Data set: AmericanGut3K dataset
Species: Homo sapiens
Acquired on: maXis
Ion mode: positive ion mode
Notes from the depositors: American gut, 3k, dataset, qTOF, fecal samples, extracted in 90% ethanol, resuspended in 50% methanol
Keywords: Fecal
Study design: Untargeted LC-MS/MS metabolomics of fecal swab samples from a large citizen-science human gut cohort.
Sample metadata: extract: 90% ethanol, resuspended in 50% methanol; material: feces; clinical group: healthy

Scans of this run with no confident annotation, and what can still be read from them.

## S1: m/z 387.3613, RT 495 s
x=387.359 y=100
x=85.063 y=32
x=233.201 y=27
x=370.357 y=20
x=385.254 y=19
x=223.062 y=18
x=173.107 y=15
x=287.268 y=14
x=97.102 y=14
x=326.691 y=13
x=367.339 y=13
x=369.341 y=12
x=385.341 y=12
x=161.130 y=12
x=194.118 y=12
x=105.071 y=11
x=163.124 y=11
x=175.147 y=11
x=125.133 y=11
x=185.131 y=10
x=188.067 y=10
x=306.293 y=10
Tentative composition C27H47O+.

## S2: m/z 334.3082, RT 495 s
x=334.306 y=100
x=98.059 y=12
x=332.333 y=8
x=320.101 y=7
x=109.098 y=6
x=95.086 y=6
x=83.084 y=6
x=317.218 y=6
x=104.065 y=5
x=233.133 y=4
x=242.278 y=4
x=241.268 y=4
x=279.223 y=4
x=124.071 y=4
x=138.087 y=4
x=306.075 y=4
Tentative composition C22H40NO+. This scan alone may not settle the call.

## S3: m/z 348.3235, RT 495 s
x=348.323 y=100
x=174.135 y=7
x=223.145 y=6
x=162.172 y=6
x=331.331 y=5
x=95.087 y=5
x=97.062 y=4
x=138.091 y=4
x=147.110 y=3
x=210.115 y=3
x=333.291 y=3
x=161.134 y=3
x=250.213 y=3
Tentative composition C23H42NO+. This scan alone may not settle the call.
